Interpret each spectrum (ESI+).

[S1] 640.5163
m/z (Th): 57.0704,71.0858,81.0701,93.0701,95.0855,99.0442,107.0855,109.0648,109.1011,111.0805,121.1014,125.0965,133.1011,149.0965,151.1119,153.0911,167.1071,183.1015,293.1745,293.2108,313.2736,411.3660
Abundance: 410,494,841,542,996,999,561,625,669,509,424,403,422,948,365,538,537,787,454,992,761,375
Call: Best ion formula, uncertain: C37H70NO7+. This scan alone may not settle the call. Retention time: 6.4 min.
Annotated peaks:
  313.2736: C19H37O3+
  293.2108: C18H29O3+
  293.1745: C17H25O4+
  183.1015: C10H15O3+
  167.1071: C10H15O2+
  153.0911: C9H13O2+
  151.1119: C10H15O+
  149.0965: C10H13O+
  111.0805: C7H11O+
  109.1011: C8H13+
  109.0648: C7H9O+
  107.0855: C8H11+
  99.0442: C5H7O2+
  95.0855: C7H11+
  93.0701: C7H9+
  81.0701: C6H9+
  71.0858: C5H11+
  57.0704: C4H9+

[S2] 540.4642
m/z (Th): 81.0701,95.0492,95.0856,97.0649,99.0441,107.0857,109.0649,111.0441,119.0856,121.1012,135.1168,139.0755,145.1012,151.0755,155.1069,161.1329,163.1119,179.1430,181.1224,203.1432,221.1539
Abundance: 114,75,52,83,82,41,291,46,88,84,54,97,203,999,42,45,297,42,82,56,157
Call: Candidate ion formulas, none certain: C32H62NO5+ (score 0.52, explains 100%). Top candidate: [M+NH4]+ of C32H58O5. If C32H62NO5+: fragments: 221.1539 C14H21O2+, 203.1432 C14H19O+, 181.1224 C11H17O2+, 179.1430 C12H19O+, 163.1119 C11H15O+, 161.1329 C12H17+, 155.1069 C9H15O2+, 151.0755 C9H11O2+, 145.1012 C11H13+, 139.0755 C8H11O2+, 135.1168 C10H15+, 119.0856 C9H11+, 111.0441 C6H7O2+, 109.0649 C7H9O+, 107.0857 C8H11+, 99.0441 C5H7O2+, 97.0649 C6H9O+, 95.0856 C7H11+, 95.0492 C6H7O+, 81.0701 C6H9+. Retention time: 6.4 min.

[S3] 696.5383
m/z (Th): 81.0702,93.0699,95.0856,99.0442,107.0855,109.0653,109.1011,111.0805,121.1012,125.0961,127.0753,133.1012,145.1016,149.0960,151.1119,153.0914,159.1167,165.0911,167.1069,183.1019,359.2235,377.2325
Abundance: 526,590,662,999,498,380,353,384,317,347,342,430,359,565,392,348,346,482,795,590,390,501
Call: Best ion formula, uncertain: C40H74NO8+. This scan alone may not settle the call. Retention time: 6.4 min.
Annotated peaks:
  377.2325: C22H33O5+
  359.2235: C22H31O4+
  183.1019: C10H15O3+
  167.1069: C10H15O2+
  165.0911: C10H13O2+
  159.1167: C12H15+
  153.0914: C9H13O2+
  151.1119: C10H15O+
  149.0960: C10H13O+
  145.1016: C11H13+
  127.0753: C7H11O2+
  111.0805: C7H11O+
  109.1011: C8H13+
  109.0653: C7H9O+
  107.0855: C8H11+
  99.0442: C5H7O2+
  95.0856: C7H11+
  93.0699: C7H9+
  81.0702: C6H9+

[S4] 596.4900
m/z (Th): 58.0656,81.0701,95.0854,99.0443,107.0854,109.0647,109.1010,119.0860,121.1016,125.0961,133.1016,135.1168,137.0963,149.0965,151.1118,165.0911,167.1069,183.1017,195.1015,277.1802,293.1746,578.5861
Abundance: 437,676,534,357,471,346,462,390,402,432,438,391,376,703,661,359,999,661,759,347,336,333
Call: Best ion formula, uncertain: C35H66NO6+. Retention time: 6.4 min.
Annotated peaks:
  293.1746: C17H25O4+
  277.1802: C17H25O3+
  195.1015: C11H15O3+
  183.1017: C10H15O3+
  167.1069: C10H15O2+
  165.0911: C10H13O2+
  151.1118: C10H15O+
  149.0965: C10H13O+
  137.0963: C9H13O+
  135.1168: C10H15+
  119.0860: C9H11+
  109.1010: C8H13+
  109.0647: C7H9O+
  107.0854: C8H11+
  99.0443: C5H7O2+
  95.0854: C7H11+
  81.0701: C6H9+

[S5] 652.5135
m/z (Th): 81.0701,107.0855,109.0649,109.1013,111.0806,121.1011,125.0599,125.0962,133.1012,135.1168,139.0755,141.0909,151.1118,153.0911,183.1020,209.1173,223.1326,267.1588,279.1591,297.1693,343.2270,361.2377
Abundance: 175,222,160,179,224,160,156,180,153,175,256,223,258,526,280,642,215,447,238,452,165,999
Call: Ion C38H70NO7+, likely [M+NH4]+ of C38H66O7; structure open. Retention time: 6.5 min.
Annotated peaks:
  343.2270: C22H31O3+
  297.1693: C16H25O5+
  279.1591: C16H23O4+
  267.1588: C15H23O4+
  223.1326: C13H19O3+
  209.1173: C12H17O3+
  183.1020: C10H15O3+
  153.0911: C9H13O2+
  151.1118: C10H15O+
  141.0909: C8H13O2+
  139.0755: C8H11O2+
  135.1168: C10H15+
  125.0599: C7H9O2+
  111.0806: C7H11O+
  109.1013: C8H13+
  109.0649: C7H9O+
  107.0855: C8H11+
  81.0701: C6H9+

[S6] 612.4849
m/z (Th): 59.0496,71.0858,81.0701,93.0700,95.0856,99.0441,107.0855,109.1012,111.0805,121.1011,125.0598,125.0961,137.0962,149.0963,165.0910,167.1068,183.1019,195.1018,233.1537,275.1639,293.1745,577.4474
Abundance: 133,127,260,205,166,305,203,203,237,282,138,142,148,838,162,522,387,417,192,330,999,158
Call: Best ion formula, uncertain: C35H66NO7+. Retention time: 6.5 min.
Annotated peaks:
  577.4474: C35H61O6+ (loss of H2O + NH3)
  293.1745: C17H25O4+
  275.1639: C17H23O3+
  233.1537: C15H21O2+
  195.1018: C11H15O3+
  183.1019: C10H15O3+
  167.1068: C10H15O2+
  165.0910: C10H13O2+
  149.0963: C10H13O+
  137.0962: C9H13O+
  125.0598: C7H9O2+
  111.0805: C7H11O+
  109.1012: C8H13+
  107.0855: C8H11+
  99.0441: C5H7O2+
  95.0856: C7H11+
  93.0700: C7H9+
  81.0701: C6H9+
  71.0858: C5H11+
  59.0496: C3H7O+

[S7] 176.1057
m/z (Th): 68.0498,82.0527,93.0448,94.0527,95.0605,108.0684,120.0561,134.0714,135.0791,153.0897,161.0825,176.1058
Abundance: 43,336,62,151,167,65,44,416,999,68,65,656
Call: No confident match or formula. Retention time: 6.5 min.

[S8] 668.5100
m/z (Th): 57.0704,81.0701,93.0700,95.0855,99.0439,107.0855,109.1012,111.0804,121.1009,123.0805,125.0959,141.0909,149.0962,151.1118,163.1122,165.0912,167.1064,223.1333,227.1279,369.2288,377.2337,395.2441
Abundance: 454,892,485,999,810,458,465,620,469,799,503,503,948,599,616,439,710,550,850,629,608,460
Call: Ion C38H70NO8+, likely [M+NH4]+ of C38H66O8; structure open. Retention time: 6.5 min.
Annotated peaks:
  395.2441: C22H35O6+
  369.2288: C20H33O6+
  227.1279: C12H19O4+
  223.1333: C13H19O3+
  167.1064: C10H15O2+
  165.0912: C10H13O2+
  163.1122: C11H15O+
  151.1118: C10H15O+
  149.0962: C10H13O+
  141.0909: C8H13O2+
  111.0804: C7H11O+
  109.1012: C8H13+
  107.0855: C8H11+
  99.0439: C5H7O2+
  95.0855: C7H11+
  93.0700: C7H9+
  81.0701: C6H9+
  57.0704: C4H9+

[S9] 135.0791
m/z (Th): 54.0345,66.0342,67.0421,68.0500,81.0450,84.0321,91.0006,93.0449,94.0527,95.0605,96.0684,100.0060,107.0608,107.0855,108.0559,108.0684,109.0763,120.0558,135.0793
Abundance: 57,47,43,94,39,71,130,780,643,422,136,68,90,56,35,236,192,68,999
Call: Precursor loses HCN to 108.0684. Small ions: 107.0855 C8H11+, 107.0608 C6H7N2+, 95.0605 C5H7N2+, 93.0449 C5H5N2+, 68.0500 C4H6N+, 66.0342 C4H4N+. Retention time: 6.6 min.

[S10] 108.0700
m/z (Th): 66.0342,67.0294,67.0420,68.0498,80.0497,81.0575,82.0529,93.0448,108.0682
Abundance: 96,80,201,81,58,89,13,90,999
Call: Small ions: 93.0448 C5H5N2+, 80.0497 C5H6N+, 68.0498 C4H6N+, 67.0294 C3H3N2+, 66.0342 C4H4N+. Retention time: 6.6 min.

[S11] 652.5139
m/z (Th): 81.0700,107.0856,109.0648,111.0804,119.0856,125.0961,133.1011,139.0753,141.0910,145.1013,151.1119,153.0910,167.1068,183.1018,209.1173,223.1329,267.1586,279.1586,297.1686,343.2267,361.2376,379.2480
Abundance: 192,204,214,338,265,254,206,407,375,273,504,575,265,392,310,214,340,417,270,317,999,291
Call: Ion C38H70NO7+, likely [M+NH4]+ of C38H66O7; structure open. Retention time: 6.7 min.
Annotated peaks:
  379.2480: C22H35O5+
  343.2267: C22H31O3+
  297.1686: C16H25O5+
  279.1586: C16H23O4+
  267.1586: C15H23O4+
  223.1329: C13H19O3+
  209.1173: C12H17O3+
  183.1018: C10H15O3+
  167.1068: C10H15O2+
  153.0910: C9H13O2+
  151.1119: C10H15O+
  145.1013: C11H13+
  141.0910: C8H13O2+
  139.0753: C8H11O2+
  119.0856: C9H11+
  111.0804: C7H11O+
  109.0648: C7H9O+
  107.0856: C8H11+
  81.0700: C6H9+

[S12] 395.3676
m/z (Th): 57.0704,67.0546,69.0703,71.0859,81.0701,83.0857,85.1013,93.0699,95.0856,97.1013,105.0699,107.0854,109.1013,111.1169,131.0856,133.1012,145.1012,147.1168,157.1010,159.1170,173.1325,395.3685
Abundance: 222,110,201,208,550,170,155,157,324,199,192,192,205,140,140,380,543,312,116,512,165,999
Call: Ion C29H47+, likely [M+H-2H2O]+ of C29H50O2; structure open. Retention time: 6.7 min.
Annotated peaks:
  395.3685: precursor
  173.1325: C13H17+
  159.1170: C12H15+
  157.1010: C12H13+
  147.1168: C11H15+
  145.1012: C11H13+
  131.0856: C10H11+
  111.1169: C8H15+
  109.1013: C8H13+
  107.0854: C8H11+
  105.0699: C8H9+
  97.1013: C7H13+
  95.0856: C7H11+
  93.0699: C7H9+
  85.1013: C6H13+
  83.0857: C6H11+
  81.0701: C6H9+
  71.0859: C5H11+
  69.0703: C5H9+
  67.0546: C5H7+
  57.0704: C4H9+

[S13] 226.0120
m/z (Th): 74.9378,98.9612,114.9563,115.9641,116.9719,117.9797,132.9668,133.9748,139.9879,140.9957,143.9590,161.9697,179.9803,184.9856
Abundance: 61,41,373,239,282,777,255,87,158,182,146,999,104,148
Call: Likely inorganic or metal-containing ion. Retention time: 6.7 min.

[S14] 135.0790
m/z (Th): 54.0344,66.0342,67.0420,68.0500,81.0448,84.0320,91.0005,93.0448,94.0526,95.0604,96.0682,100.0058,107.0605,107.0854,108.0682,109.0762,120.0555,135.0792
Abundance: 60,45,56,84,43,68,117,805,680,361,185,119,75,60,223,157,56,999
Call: Precursor loses HCN to 108.0682. Small ions: 120.0555 C6H6N3+, 107.0854 C8H11+, 107.0605 C6H7N2+, 95.0604 C5H7N2+, 93.0448 C5H5N2+, 81.0448 C4H5N2+, 68.0500 C4H6N+, 66.0342 C4H4N+. Retention time: 6.7 min.

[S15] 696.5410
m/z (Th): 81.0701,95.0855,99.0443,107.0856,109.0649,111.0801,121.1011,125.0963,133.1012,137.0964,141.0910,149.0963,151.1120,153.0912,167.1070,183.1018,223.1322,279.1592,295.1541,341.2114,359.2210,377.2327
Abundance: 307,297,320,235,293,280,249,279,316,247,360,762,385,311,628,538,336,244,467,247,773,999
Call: Candidate ion formulas, none certain: C40H74NO8+ (score 0.86, explains 100%). Top candidate: [M+H]+ of C40H73NO8. If C40H74NO8+: fragment formulas: 377.2327 C22H33O5+, 359.2210 C22H31O4+, 341.2114 C22H29O3+, 295.1541 C16H23O5+, 279.1592 C16H23O4+, 223.1322 C13H19O3+, 183.1018 C10H15O3+, 167.1070 C10H15O2+, 153.0912 C9H13O2+, 151.1120 C10H15O+, 149.0963 C10H13O+, 141.0910 C8H13O2+, 137.0964 C9H13O+, 111.0801 C7H11O+, 109.0649 C7H9O+, 107.0856 C8H11+, 99.0443 C5H7O2+, 95.0855 C7H11+, 81.0701 C6H9+. Retention time: 6.8 min.

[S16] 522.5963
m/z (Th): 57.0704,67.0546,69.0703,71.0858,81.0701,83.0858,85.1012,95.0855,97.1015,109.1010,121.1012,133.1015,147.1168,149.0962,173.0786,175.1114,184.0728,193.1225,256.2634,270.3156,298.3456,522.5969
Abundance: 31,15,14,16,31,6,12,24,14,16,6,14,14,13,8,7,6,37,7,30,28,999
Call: Composition C36H76N+; not identified further. Retention time: 6.8 min.

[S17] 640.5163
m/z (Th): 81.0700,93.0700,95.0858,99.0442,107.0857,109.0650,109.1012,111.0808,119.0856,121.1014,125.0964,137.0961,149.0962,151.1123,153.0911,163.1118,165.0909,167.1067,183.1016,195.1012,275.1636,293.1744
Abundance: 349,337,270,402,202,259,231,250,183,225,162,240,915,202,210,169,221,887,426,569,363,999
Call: Best ion formula, uncertain: C37H70NO7+. This scan alone may not settle the call. Retention time: 6.8 min.
Annotated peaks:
  293.1744: C17H25O4+
  275.1636: C17H23O3+
  195.1012: C11H15O3+
  183.1016: C10H15O3+
  167.1067: C10H15O2+
  165.0909: C10H13O2+
  163.1118: C11H15O+
  153.0911: C9H13O2+
  151.1123: C10H15O+
  149.0962: C10H13O+
  137.0961: C9H13O+
  119.0856: C9H11+
  111.0808: C7H11O+
  109.1012: C8H13+
  109.0650: C7H9O+
  107.0857: C8H11+
  99.0442: C5H7O2+
  95.0858: C7H11+
  93.0700: C7H9+
  81.0700: C6H9+

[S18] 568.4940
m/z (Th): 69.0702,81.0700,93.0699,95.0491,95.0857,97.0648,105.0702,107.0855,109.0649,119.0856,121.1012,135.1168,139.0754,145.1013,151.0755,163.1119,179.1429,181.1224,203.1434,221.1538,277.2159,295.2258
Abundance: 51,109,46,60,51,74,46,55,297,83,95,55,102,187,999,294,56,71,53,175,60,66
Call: Candidate ion formulas, none certain: C34H66NO5+ (score 0.89, explains 100%). Top candidate: [M+NH4]+ of C34H62O5. If C34H66NO5+: peaks explained: 295.2258 C18H31O3+, 277.2159 C18H29O2+, 221.1538 C14H21O2+, 203.1434 C14H19O+, 181.1224 C11H17O2+, 179.1429 C12H19O+, 163.1119 C11H15O+, 151.0755 C9H11O2+, 145.1013 C11H13+, 139.0754 C8H11O2+, 135.1168 C10H15+, 119.0856 C9H11+, 109.0649 C7H9O+, 107.0855 C8H11+, 105.0702 C8H9+, 97.0648 C6H9O+, 95.0857 C7H11+, 95.0491 C6H7O+, 93.0699 C7H9+, 81.0700 C6H9+, 69.0702 C5H9+. Retention time: 6.8 min.

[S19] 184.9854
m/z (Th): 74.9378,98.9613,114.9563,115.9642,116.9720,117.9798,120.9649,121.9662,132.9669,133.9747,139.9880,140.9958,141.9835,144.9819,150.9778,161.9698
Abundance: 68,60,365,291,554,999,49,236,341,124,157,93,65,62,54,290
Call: Likely inorganic or metal-containing ion. Retention time: 6.8 min.

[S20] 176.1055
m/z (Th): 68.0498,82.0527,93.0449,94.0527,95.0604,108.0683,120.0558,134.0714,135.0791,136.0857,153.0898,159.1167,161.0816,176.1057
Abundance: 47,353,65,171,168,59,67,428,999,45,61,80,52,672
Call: Best ion formula, uncertain: C9H15NNaO+. Another ion of the same compound would help confirm this. Retention time: 6.8 min.

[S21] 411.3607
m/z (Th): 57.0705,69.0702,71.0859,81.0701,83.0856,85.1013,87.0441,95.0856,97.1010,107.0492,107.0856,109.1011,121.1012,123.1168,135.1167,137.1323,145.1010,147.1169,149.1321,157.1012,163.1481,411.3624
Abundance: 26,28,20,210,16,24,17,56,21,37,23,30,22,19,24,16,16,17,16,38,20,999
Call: Ion C29H47O+, likely [M+H]+ of C29H46O; structure open. Retention time: 6.9 min.
Annotated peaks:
  411.3624: precursor
  163.1481: C12H19+
  157.1012: C12H13+
  149.1321: C11H17+
  147.1169: C11H15+
  145.1010: C11H13+
  137.1323: C10H17+
  135.1167: C10H15+
  123.1168: C9H15+
  109.1011: C8H13+
  107.0856: C8H11+
  107.0492: C7H7O+
  97.1010: C7H13+
  95.0856: C7H11+
  85.1013: C6H13+
  83.0856: C6H11+
  81.0701: C6H9+
  71.0859: C5H11+
  69.0702: C5H9+
  57.0705: C4H9+
Ranked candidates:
  Stigmasta-3,5-dien-7-one, CCC(CCC(C)C1CCC2C3C(=O)C=C4C=CCCC4(C)C3CCC12C)C(C)C as [M+H]+ 32%
  CCC(CCC(C)C1CCC2C3C(=O)C=C4CC(O)CCC4(C)C3CCC12C)C(C)C as [M+H-H2O]+ 6%
  Stigmasta-4,6-dien-3-one, CCC(CCC(C)C1CCC2C3C=CC4=CC(=O)CCC4(C)C3CCC12C)C(C)C as [M+H]+ 4%
  something else 58%

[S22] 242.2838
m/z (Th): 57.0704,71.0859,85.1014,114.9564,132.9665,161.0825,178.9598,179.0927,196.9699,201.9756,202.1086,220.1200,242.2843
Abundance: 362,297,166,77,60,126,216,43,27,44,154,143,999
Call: Composition C16H36N+; not identified further. Retention time: 6.9 min.

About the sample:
Species: Homo sapiens
Acquired on: Q Exactive
Preparation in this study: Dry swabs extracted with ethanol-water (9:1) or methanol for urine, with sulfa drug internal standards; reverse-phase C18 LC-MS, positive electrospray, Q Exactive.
Method: C18 positive ESI, Q Exactive
Extract: ethanol-water (9:1)
Material: arm skin
Clinical group: healthy
Data set: Amerindians UrbanizationGradient
